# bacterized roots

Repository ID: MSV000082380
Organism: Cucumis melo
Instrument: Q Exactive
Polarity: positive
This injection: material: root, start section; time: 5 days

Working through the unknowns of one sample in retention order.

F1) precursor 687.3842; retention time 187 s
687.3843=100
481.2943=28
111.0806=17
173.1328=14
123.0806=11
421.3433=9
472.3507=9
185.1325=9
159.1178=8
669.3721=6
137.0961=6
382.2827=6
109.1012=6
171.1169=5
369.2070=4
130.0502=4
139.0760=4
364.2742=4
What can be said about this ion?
Best ion formula, uncertain: C37H55N2O10+. A better scan would help confirm this.
Assigned peaks: m/z 109.1012 C8H13+; m/z 111.0806 C7H11O+; m/z 123.0806 C8H11O+; m/z 130.0502 C5H8NO3+; m/z 137.0961 C9H13O+; m/z 139.0760 C8H11O2+; m/z 159.1178 C12H15+; m/z 171.1169 C13H15+; m/z 173.1328 C13H17+; m/z 185.1325 C14H17+; m/z 364.2742 C21H36N2O3+•; m/z 369.2070 C23H29O4+; m/z 382.2827 C21H38N2O4+•; m/z 421.3433 C25H45N2O3+; m/z 481.2943 C30H41O5+; m/z 669.3721 C37H53N2O9+; m/z 687.3843 C37H55N2O10+ (precursor)

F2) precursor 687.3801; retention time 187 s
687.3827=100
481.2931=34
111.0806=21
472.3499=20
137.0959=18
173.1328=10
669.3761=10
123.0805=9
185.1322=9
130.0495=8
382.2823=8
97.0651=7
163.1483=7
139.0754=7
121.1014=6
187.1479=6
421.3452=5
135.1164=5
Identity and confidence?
Fragments with one fitting formula: 173.1328 C13H17+, 163.1483 C12H19+, 135.1164 C10H15+, 130.0495 C5H8NO3+, 111.0806 C7H11O+, 97.0651 C6H9O+.

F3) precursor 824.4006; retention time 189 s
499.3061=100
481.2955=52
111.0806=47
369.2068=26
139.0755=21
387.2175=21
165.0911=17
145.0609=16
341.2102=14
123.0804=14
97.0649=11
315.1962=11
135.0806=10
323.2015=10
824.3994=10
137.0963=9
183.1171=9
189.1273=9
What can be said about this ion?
Best ion formula, uncertain: C40H62N3O13S+.
Assigned peaks: m/z 97.0649 C6H9O+; m/z 111.0806 C7H11O+; m/z 123.0804 C8H11O+; m/z 135.0806 C9H11O+; m/z 137.0963 C9H13O+; m/z 139.0755 C8H11O2+; m/z 145.0609 C5H9N2O3+; m/z 165.0911 C10H13O2+; m/z 183.1171 C14H15+; m/z 189.1273 C13H17O+; m/z 315.1962 C20H27O3+; m/z 824.3994 C40H62N3O13S+ (precursor)

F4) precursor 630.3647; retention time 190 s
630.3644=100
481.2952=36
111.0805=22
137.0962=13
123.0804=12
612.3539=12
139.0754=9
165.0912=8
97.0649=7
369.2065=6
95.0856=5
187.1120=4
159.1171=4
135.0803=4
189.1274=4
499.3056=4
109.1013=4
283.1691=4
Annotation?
Best ion formula, uncertain: C35H52NO9+. Another ion of the same compound would help confirm this.
Assigned peaks: m/z 95.0856 C7H11+; m/z 97.0649 C6H9O+; m/z 109.1013 C8H13+; m/z 111.0805 C7H11O+; m/z 123.0804 C8H11O+; m/z 135.0803 C9H11O+; m/z 137.0962 C9H13O+; m/z 139.0754 C8H11O2+; m/z 159.1171 C12H15+; m/z 165.0912 C10H13O2+; m/z 187.1120 C13H15O+; m/z 189.1274 C13H17O+; m/z 283.1691 C19H23O2+; m/z 369.2065 C23H29O4+; m/z 481.2952 C30H41O5+; m/z 499.3056 C30H43O6+; m/z 612.3539 C35H50NO8+; m/z 630.3644 C35H52NO9+ (precursor)

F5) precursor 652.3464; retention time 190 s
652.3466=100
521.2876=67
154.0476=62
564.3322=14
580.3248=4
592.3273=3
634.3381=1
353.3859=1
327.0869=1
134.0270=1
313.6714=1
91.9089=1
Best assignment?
Best ion formula, uncertain: C35H51NNaO9+.
Chance of each structure for C35H51NO9 [M+Na]+: COC(=O)C=C1CC2CC(=O)OC(C=CC=CCCOC(=O)N3CCOCC3)C(C)C=CC(C)CC3CCCC(CC(C1)O2)O3: 13%; other: 87%
Assigned peaks: m/z 154.0476 C5H9NNaO3+; m/z 652.3466 C35H51NNaO9+ (precursor)

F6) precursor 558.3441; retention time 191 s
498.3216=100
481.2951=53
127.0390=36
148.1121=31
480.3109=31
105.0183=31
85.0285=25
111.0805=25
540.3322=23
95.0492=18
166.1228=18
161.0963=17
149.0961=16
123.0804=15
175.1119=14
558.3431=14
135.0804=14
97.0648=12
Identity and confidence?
[M+H]+ of C32H47NO7; best candidate, uncertain: CC(=O)OC(C)(C)C=CC(=O)C(C)(O)C1C(O)CC2(C)C3CC=C4C(CC(N)C(=O)C4(C)C)C3(C)C(=O)CC12C. A better scan would help confirm this.
Chance of each structure for C32H47NO7 [M+H]+: CC(=O)OC(C)(C)C=CC(=O)C(C)(O)C1C(O)CC2(C)C3CC=C4C(CC(N)C(=O)C4(C)C)C3(C)C(=O)CC12C: 63%; other: 37%
Assigned peaks: m/z 85.0285 C4H5O2+; m/z 95.0492 C6H7O+; m/z 97.0648 C6H9O+; m/z 105.0183 C3H5O4+; m/z 111.0805 C7H11O+; m/z 123.0804 C8H11O+; m/z 127.0390 C6H7O3+; m/z 135.0804 C9H11O+; m/z 148.1121 C10H14N+; m/z 149.0961 C10H13O+; m/z 161.0963 C11H13O+; m/z 166.1228 C10H16NO+; m/z 175.1119 C12H15O+; m/z 480.3109 C30H42NO4+; m/z 481.2951 C30H41O5+; m/z 498.3216 C30H44NO5+; m/z 540.3322 C32H46NO6+; m/z 558.3431 C32H48NO7+ (precursor)

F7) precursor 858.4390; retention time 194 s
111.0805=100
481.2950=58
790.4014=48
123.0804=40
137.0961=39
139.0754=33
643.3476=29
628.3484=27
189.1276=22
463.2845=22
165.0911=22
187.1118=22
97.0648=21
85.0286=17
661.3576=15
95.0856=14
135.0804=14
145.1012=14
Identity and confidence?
Fragments with one fitting formula: 145.1012 C11H13+, 111.0805 C7H11O+, 97.0648 C6H9O+, 95.0856 C7H11+, 85.0286 C4H5O2+.

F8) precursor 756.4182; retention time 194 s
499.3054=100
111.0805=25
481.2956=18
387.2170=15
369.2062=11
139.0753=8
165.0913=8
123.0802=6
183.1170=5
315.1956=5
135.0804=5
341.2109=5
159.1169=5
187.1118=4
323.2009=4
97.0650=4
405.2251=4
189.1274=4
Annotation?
C38H62NO14+; most likely C38H58O14 as [M+NH4]+. No structure assigned. Class: Steroids and steroid derivatives.
Chance of each structure for C38H58O14 [M+NH4]+: CC(=O)OC(C)(C)C=CC(=O)C(C)(O)C1C(O)CC2(C)C3C(O)C=C4C(CC(OC5OC(CO)C(O)C(O)C5O)C(O)C4(C)C)C3(C)C(=O)CC12C (in silico): 10%; other: 90%
Assigned peaks: m/z 111.0805 C7H11O+; m/z 123.0802 C8H11O+; m/z 135.0804 C9H11O+; m/z 139.0753 C8H11O2+; m/z 159.1169 C12H15+; m/z 165.0913 C10H13O2+; m/z 183.1170 C14H15+; m/z 187.1118 C13H15O+; m/z 315.1956 C20H27O3+; m/z 323.2009 C22H27O2+; m/z 341.2109 C22H29O3+; m/z 369.2062 C23H29O4+; m/z 387.2170 C23H31O5+; m/z 499.3054 C30H43O6+

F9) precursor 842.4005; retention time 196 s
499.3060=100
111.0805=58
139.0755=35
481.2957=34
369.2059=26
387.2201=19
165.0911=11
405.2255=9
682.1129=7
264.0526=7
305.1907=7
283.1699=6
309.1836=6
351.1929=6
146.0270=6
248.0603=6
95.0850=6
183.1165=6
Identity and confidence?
Fragments with one fitting formula: 111.0805 C7H11O+, 95.0850 C7H11+.

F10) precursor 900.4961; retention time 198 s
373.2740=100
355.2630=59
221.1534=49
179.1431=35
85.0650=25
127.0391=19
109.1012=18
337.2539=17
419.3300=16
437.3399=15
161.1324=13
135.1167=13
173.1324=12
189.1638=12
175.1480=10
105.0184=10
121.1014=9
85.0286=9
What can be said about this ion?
C45H74NO17+; most likely C45H70O17 as [M+NH4]+. No structure assigned.
Assigned peaks: m/z 85.0286 C4H5O2+; m/z 85.0650 C5H9O+; m/z 105.0184 C3H5O4+; m/z 109.1012 C8H13+; m/z 127.0391 C6H7O3+; m/z 135.1167 C10H15+; m/z 161.1324 C12H17+; m/z 173.1324 C13H17+; m/z 175.1480 C13H19+; m/z 179.1431 C12H19O+; m/z 189.1638 C14H21+; m/z 221.1534 C14H21O2+; m/z 337.2539 C24H33O+; m/z 355.2630 C24H35O2+; m/z 373.2740 C24H37O3+; m/z 419.3300 C30H43O+; m/z 437.3399 C30H45O2+

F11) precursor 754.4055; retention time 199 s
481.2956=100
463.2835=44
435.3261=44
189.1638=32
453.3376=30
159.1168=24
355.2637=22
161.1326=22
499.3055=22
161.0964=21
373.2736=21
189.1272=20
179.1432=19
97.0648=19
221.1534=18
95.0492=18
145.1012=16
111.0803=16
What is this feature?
C38H60NO14+; most likely C38H56O14 as [M+NH4]+. No structure assigned. Another ion of the same compound would help confirm this.
Assigned peaks: m/z 95.0492 C6H7O+; m/z 97.0648 C6H9O+; m/z 111.0803 C7H11O+; m/z 145.1012 C11H13+; m/z 159.1168 C12H15+; m/z 161.0964 C11H13O+; m/z 161.1326 C12H17+; m/z 179.1432 C12H19O+; m/z 189.1272 C13H17O+; m/z 189.1638 C14H21+; m/z 221.1534 C14H21O2+; m/z 355.2637 C24H35O2+; m/z 373.2736 C24H37O3+; m/z 435.3261 C30H43O2+; m/z 453.3376 C30H45O3+; m/z 481.2956 C30H41O5+; m/z 499.3055 C30H43O6+

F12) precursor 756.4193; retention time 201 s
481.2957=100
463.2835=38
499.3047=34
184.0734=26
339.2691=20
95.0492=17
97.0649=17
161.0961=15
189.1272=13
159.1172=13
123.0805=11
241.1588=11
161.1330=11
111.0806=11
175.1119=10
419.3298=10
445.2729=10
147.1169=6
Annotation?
Best ion formula, uncertain: C38H62NO14+. Class: Steroids and steroid derivatives.
Assigned peaks: m/z 95.0492 C6H7O+; m/z 97.0649 C6H9O+; m/z 111.0806 C7H11O+; m/z 123.0805 C8H11O+; m/z 147.1169 C11H15+; m/z 159.1172 C12H15+; m/z 161.0961 C11H13O+; m/z 161.1330 C12H17+; m/z 175.1119 C12H15O+; m/z 184.0734 C9H12O4+•; m/z 189.1272 C13H17O+; m/z 241.1588 C17H21O+; m/z 339.2691 C24H35O+; m/z 419.3298 C30H43O+; m/z 499.3047 C30H43O6+

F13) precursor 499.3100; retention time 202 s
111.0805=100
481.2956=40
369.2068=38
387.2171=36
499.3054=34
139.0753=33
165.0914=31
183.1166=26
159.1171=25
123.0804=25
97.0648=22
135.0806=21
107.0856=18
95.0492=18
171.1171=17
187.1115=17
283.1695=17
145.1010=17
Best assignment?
Fragments with one fitting formula: 171.1171 C13H15+, 159.1171 C12H15+, 145.1010 C11H13+, 135.0806 C9H11O+, 111.0805 C7H11O+, 107.0856 C8H11+, 97.0648 C6H9O+, 95.0492 C6H7O+.

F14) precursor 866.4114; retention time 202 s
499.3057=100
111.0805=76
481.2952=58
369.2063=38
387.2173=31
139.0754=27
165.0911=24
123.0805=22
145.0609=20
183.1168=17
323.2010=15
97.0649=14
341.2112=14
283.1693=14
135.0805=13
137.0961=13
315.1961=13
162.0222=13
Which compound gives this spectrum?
Best ion formula, uncertain: C42H64N3O14S+.
Chance of each structure for C42H63N3O14S [M+H]+: CC(=O)OC(C)(C)C(CC(=O)C(C)(O)C1C(O)CC2(C)C3CC=C4C(CC(O)C(=O)C4(C)C)C3(C)C(=O)CC12C)SCC(NC(=O)CCC(N)C(=O)O)C(=O)NCC(=O)O (in silico): 15%; other: 85%
Assigned peaks: m/z 97.0649 C6H9O+; m/z 111.0805 C7H11O+; m/z 123.0805 C8H11O+; m/z 135.0805 C9H11O+; m/z 137.0961 C9H13O+; m/z 139.0754 C8H11O2+; m/z 145.0609 C5H9N2O3+; m/z 162.0222 C5H8NO3S+; m/z 165.0911 C10H13O2+; m/z 183.1168 C14H15+; m/z 315.1961 C20H27O3+

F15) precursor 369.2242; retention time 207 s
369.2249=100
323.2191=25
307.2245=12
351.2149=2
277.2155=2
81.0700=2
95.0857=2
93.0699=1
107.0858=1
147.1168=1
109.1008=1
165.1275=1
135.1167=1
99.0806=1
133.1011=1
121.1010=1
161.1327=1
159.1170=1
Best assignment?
Best ion formula, uncertain: C18H34NaO6+.
Assigned peaks: m/z 81.0700 C6H9+; m/z 93.0699 C7H9+; m/z 95.0857 C7H11+; m/z 107.0858 C8H11+; m/z 147.1168 C11H15+; m/z 307.2245 C17H32NaO3+; m/z 323.2191 C17H32NaO4+; m/z 351.2149 C18H32NaO5+; m/z 369.2249 C18H34NaO6+ (precursor)

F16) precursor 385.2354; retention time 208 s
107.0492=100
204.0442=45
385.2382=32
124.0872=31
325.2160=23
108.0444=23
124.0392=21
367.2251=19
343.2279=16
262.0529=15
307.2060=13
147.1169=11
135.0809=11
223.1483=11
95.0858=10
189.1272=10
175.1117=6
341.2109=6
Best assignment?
Best ion formula, uncertain: C24H33O4+.
Assigned peaks: m/z 95.0858 C7H11+; m/z 107.0492 C7H7O+; m/z 135.0809 C9H11O+; m/z 147.1169 C11H15+; m/z 175.1117 C12H15O+; m/z 189.1272 C13H17O+; m/z 223.1483 C17H19+; m/z 307.2060 C22H27O+; m/z 325.2160 C22H29O2+; m/z 341.2109 C22H29O3+; m/z 343.2279 C22H31O3+; m/z 367.2251 C24H31O3+; m/z 385.2382 C24H33O4+ (precursor)

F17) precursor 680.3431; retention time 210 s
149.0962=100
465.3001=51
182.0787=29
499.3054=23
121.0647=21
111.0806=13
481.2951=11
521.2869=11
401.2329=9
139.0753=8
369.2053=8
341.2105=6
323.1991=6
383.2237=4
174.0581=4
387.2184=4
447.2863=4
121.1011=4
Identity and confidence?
Fragments with one fitting formula: 149.0962 C10H13O+, 111.0806 C7H11O+. Candidate ion formulas, none certain: C36H51NNaO10+ 0.10.

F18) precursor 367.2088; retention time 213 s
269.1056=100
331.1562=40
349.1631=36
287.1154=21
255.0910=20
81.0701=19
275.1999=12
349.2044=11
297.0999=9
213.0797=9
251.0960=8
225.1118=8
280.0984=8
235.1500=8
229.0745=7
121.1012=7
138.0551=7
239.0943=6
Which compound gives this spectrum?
Fragments with one fitting formula: 138.0551 C7H8NO2+, 81.0701 C6H9+.

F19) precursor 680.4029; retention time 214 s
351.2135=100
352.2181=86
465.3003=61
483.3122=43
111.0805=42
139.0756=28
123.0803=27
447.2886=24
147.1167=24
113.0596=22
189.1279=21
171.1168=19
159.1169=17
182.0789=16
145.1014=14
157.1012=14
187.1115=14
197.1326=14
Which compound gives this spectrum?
C36H58NO11+; most likely C36H54O11 as [M+NH4]+. No structure assigned. Class: Steroids and steroid derivatives.
Assigned peaks: m/z 111.0805 C7H11O+; m/z 113.0596 C6H9O2+; m/z 123.0803 C8H11O+; m/z 139.0756 C8H11O2+; m/z 145.1014 C11H13+; m/z 147.1167 C11H15+; m/z 157.1012 C12H13+; m/z 159.1169 C12H15+; m/z 171.1168 C13H15+; m/z 187.1115 C13H15O+; m/z 189.1279 C13H17O+; m/z 197.1326 C15H17+; m/z 352.2181 C27H28+•; m/z 483.3122 C30H43O5+

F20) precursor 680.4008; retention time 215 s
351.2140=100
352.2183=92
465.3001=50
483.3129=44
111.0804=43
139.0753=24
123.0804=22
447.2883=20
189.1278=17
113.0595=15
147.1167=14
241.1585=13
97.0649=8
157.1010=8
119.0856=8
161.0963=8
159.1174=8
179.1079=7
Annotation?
The ion is C36H58NO11+. Class: Steroids and steroid derivatives.
Assigned peaks: m/z 97.0649 C6H9O+; m/z 111.0804 C7H11O+; m/z 113.0595 C6H9O2+; m/z 119.0856 C9H11+; m/z 123.0804 C8H11O+; m/z 139.0753 C8H11O2+; m/z 147.1167 C11H15+; m/z 157.1010 C12H13+; m/z 159.1174 C12H15+; m/z 161.0963 C11H13O+; m/z 189.1278 C13H17O+; m/z 241.1585 C17H21O+; m/z 352.2183 C27H28+•

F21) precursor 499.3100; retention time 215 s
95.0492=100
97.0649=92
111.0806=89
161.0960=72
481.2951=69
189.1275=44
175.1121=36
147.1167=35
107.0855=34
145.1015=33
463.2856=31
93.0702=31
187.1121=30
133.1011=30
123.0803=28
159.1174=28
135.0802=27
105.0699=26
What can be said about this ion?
Fragments with one fitting formula: 159.1174 C12H15+, 147.1167 C11H15+, 145.1015 C11H13+, 133.1011 C10H13+, 111.0806 C7H11O+, 107.0855 C8H11+, 105.0699 C8H9+, 97.0649 C6H9O+, 95.0492 C6H7O+, 93.0702 C7H9+. Candidate ion formulas, none certain: C27H47O6S+ 0.43.

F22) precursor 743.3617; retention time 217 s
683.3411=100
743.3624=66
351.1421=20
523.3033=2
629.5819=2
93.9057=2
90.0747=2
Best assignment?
C38H56NaO13+; most likely C38H56O13 as [M+Na]+. No structure assigned. Class: Steroids and steroid derivatives.
Chance of each structure for C38H56O13 [M+Na]+: Cucurbitacin B 2-O-beta-D-glucoside, CC(=O)OC(C)(C)C=CC(=O)C(C)(O)C1C(O)CC2(C)C3CC=C4C(CC(OC5OC(CO)C(O)C(O)C5O)C(=O)C4(C)C)C3(C)C(=O)CC12C: 30%; CC(=O)OC(C)(C)CCC(=O)C(C)(O)C1C(OC2OC(CO)C(O)C(O)C2O)CC2(C)C3CC=C4C(C=C(O)C(=O)C4(C)C)C3(C)C(=O)CC12C: 8%; CC(=O)OC(C)(C)C=CC(=O)C(C)(O)C1C(O)CC2(C)C3CC=C4C(CC5OC6OC(CO)C(O)C(O)C6OC5(O)C4(C)C)C3(C)C(=O)CC12C: 7%; other: 55%
Assigned peaks: m/z 351.1421 C16H24NaO7+; m/z 683.3411 C36H52NaO11+; m/z 743.3624 C38H56NaO13+ (precursor)

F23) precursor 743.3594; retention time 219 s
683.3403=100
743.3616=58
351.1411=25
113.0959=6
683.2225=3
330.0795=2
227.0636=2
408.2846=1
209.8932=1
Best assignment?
[M+Na]+ of C38H56O13; a weak lead is Cucurbitacin B 2-O-beta-D-glucoside, CC(=O)OC(C)(C)C=CC(=O)C(C)(O)C1C(O)CC2(C)C3CC=C4C(CC(OC5OC(CO)C(O)C(O)C5O)C(=O)C4(C)C)C3(C)C(=O)CC12C or something close to it. Class: Steroids and steroid derivatives.
Chance of each structure for C38H56O13 [M+Na]+: Cucurbitacin B 2-O-beta-D-glucoside, CC(=O)OC(C)(C)C=CC(=O)C(C)(O)C1C(O)CC2(C)C3CC=C4C(CC(OC5OC(CO)C(O)C(O)C5O)C(=O)C4(C)C)C3(C)C(=O)CC12C: 12%; other: 88%
Assigned peaks: m/z 113.0959 C7H13O+; m/z 351.1411 C16H24NaO7+; m/z 683.3403 C36H52NaO11+; m/z 743.3616 C38H56NaO13+ (precursor)

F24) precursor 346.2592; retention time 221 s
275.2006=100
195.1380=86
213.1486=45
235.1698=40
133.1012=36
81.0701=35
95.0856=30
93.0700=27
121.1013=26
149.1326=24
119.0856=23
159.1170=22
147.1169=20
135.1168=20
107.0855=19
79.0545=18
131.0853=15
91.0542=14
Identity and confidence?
Tentatively the lipid FA 18:2;O3 (C18H32O5, [M+NH4]+).
Assigned peaks: m/z 79.0545 C6H7+; m/z 81.0701 C6H9+; m/z 91.0542 C7H7+; m/z 93.0700 C7H9+; m/z 95.0856 C7H11+; m/z 107.0855 C8H11+; m/z 119.0856 C9H11+; m/z 131.0853 C10H11+; m/z 133.1012 C10H13+; m/z 135.1168 C10H15+; m/z 147.1169 C11H15+; m/z 149.1326 C11H17+; m/z 159.1170 C12H15+; m/z 213.1486 C12H21O3+; m/z 235.1698 C15H23O2+; m/z 275.2006 C18H27O2+

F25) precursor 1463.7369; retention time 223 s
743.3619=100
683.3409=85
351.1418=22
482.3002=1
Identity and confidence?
Best ion formula, uncertain: C76H112NaO26+. Some main peaks are unassigned, so the spectrum may be mixed.
